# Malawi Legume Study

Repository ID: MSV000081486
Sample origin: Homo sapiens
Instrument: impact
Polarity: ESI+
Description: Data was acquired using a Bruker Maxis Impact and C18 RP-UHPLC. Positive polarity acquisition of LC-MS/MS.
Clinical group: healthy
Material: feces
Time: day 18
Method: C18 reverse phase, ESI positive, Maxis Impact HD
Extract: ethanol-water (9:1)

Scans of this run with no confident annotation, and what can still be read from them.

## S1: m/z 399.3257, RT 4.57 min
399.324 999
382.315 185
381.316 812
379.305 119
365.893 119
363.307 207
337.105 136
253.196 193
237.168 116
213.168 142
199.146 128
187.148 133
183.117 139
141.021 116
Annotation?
Ion formula C27H43O2+; adduct and structure open.

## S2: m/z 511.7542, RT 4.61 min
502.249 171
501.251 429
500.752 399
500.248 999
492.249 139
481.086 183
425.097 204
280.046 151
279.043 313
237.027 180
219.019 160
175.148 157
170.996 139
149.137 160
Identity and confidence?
No confident formula. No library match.

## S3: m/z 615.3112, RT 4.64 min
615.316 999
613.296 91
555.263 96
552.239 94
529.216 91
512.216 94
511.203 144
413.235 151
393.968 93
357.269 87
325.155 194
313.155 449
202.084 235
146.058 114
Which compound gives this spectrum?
Ion formula probably C33H44N4NaO6+. This scan alone may not settle the call.
Annotated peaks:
  m/z 146.058 C7H9NNaO+
  m/z 202.084 C10H13NNaO2+
  m/z 357.269 C23H35NO2+•
  m/z 512.216 C28H31N3NaO5+
  m/z 529.216 C28H32N3NaO6+•
  m/z 555.263 C32H38NNaO6+•
  m/z 615.316 C33H44N4NaO6+ precursor
Candidates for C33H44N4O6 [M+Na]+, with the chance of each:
  Urobilinogen, CCC1=C(C)C(Cc2[nH]c(Cc3[nH]c(CC4NC(=O)C(C)=C4CC)c(C)c3CCC(=O)O)c(CCC(=O)O)c2C)NC1=O (25%)
  none of these (75%)

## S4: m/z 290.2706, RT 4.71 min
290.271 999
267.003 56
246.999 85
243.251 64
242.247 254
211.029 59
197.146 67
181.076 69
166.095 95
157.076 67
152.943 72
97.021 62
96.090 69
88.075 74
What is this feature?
Ion formula probably C16H36NO3+. This scan alone may not settle the call.

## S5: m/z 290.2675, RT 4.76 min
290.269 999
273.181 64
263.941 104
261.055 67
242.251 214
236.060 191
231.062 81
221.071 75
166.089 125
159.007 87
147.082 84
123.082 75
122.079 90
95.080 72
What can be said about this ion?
Ion formula probably C16H36NO3+. This scan alone may not settle the call.

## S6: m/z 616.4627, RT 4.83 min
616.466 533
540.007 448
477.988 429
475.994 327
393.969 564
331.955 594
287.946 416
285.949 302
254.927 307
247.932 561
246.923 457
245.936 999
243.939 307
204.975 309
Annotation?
Ion formula probably C30H66NO11+. Some main peaks are unassigned, so the spectrum may be mixed.

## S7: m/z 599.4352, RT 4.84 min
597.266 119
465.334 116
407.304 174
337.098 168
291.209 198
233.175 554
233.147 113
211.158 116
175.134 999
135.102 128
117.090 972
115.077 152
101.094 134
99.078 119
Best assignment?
Ion formula C30H63O11+; adduct and structure open. This scan alone may not settle the call.

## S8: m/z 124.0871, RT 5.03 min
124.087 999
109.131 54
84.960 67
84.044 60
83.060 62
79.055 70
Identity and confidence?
Ion formula C6H10N3+; adduct and structure open.

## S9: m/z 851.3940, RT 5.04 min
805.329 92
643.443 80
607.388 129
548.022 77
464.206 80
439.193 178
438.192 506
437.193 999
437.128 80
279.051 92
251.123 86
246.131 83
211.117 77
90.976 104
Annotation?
Ion formula probably C48H60NaO12+. This scan alone may not settle the call.
Annotated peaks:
  m/z 211.117 C8H19O6+
  m/z 279.051 C13H11O7+
  m/z 438.192 C22H30O9+•

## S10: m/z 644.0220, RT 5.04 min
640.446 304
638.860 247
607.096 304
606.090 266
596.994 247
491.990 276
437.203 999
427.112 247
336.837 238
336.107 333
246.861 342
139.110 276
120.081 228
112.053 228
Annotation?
Small ions: 120.081 C8H10N+. Commonly read as 120.081 (phenylalanine immonium), though other structures fit. No confident formula. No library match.

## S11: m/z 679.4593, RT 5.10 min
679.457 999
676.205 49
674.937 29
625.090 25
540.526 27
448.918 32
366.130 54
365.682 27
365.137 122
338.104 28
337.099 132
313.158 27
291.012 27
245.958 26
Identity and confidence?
Ion formula probably C33H68NaO12+. Another ion of the same compound would help confirm this.

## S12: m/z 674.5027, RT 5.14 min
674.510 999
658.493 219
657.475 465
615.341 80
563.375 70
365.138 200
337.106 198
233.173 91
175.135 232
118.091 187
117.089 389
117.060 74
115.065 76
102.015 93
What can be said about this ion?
Ion formula probably C33H72NO12+. This scan alone may not settle the call.

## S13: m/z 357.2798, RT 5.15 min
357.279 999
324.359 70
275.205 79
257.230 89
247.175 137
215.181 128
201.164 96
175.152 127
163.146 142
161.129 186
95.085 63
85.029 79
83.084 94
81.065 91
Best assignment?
Ion formula probably C24H37O2+. Possibly formed in the source.

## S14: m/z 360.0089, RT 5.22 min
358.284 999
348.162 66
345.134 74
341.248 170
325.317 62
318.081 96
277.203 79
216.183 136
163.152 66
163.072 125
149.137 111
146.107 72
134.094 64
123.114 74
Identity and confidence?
Ion formula probably C13H11N3NaO4S2+. This scan alone may not settle the call. Some main peaks are unassigned, so the spectrum may be mixed.

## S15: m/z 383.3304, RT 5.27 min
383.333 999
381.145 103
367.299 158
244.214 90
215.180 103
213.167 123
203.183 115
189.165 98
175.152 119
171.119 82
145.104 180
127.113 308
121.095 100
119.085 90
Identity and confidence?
Ion formula probably C27H43O+.

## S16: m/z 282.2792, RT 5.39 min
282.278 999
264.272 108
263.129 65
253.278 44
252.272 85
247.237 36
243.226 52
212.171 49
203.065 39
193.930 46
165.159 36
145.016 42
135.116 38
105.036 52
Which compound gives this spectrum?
Ion formula probably C18H36NO+.

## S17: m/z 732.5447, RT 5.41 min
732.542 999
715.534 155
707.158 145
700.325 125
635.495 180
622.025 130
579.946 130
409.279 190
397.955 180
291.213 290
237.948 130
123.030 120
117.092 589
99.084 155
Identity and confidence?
Ion formula probably C36H78NO13+. This scan alone may not settle the call.

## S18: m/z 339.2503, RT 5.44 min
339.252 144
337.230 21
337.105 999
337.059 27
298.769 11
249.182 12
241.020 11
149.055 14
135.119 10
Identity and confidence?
Ion formula probably C18H36NaO4+. This scan alone may not settle the call. Some main peaks are unassigned, so the spectrum may be mixed.

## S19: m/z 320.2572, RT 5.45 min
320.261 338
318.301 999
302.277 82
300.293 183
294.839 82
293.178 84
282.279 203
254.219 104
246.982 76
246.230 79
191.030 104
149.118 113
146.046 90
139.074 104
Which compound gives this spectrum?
Small ions: 149.118 C7H17O3+. No confident formula. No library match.

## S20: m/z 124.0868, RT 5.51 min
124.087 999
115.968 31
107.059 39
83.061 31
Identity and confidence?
Ion formula probably C6H10N3+. This scan alone may not settle the call.

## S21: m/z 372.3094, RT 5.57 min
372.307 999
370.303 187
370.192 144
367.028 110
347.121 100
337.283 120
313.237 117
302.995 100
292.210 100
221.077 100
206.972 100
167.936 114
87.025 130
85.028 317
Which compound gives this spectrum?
Mass differences fit C3H9N to 313.237. Small ions: 85.028 C4H5O2+. No confident formula. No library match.

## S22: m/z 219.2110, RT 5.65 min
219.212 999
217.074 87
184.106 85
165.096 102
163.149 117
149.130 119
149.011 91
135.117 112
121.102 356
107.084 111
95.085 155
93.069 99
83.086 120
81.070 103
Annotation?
Ion formula C16H27+; adduct and structure open.

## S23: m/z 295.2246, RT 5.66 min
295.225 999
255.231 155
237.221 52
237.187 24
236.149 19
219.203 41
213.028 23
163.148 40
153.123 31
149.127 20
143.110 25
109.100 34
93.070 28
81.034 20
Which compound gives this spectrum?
[M+Na]+ of C16H32O3; a weak lead is 16-hydroxypalmitic acid, O=C(O)CCCCCCCCCCCCCCCO or something close to it. This scan alone may not settle the call.
Annotated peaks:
  m/z 81.034 C5H5O+
  m/z 93.070 C7H9+
  m/z 237.221 C16H29O+ (H3NaO2 lost)
  m/z 255.231 C16H31O2+ (HNaO lost)
  m/z 295.225 C16H32NaO3+ precursor
Candidates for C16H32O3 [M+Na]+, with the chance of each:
  16-hydroxypalmitic acid, O=C(O)CCCCCCCCCCCCCCCO (52%)
  3-Hydroxyhexadecanoic acid, CCCCCCCCCCCCCC(O)CC(=O)O (10%)
  none of these (38%)

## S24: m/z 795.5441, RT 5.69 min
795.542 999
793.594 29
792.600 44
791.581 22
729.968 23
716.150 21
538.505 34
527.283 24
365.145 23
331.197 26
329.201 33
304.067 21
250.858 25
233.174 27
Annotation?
Ion formula probably C39H80NaO14+. Another ion of the same compound would help confirm this.

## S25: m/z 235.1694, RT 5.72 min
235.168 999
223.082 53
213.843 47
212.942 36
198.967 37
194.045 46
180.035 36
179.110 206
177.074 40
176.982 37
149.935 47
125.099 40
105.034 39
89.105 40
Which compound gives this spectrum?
Ion formula C15H23O2+; adduct and structure open. This scan alone may not settle the call.

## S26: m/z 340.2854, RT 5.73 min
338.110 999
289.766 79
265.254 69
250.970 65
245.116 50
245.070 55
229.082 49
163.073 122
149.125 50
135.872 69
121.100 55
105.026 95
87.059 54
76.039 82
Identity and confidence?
Ion formula probably C20H38NO3+. Some main peaks are unassigned, so the spectrum may be mixed.

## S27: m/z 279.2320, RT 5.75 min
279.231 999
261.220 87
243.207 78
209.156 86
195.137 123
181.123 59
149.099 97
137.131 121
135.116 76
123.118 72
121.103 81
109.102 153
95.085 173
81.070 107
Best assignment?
Ion formula C18H31O2+; adduct and structure open. This scan alone may not settle the call.

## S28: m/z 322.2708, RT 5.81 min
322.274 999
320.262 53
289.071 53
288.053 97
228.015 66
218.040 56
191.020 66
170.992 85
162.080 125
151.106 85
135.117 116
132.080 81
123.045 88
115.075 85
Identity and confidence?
Ion formula probably C18H37NNaO2+. Another ion of the same compound would help confirm this.

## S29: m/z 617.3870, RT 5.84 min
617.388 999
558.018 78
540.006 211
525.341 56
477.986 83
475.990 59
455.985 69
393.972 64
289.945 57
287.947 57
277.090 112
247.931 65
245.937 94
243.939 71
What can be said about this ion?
Ion formula probably C30H58NaO11+. The call may need more than this one scan.
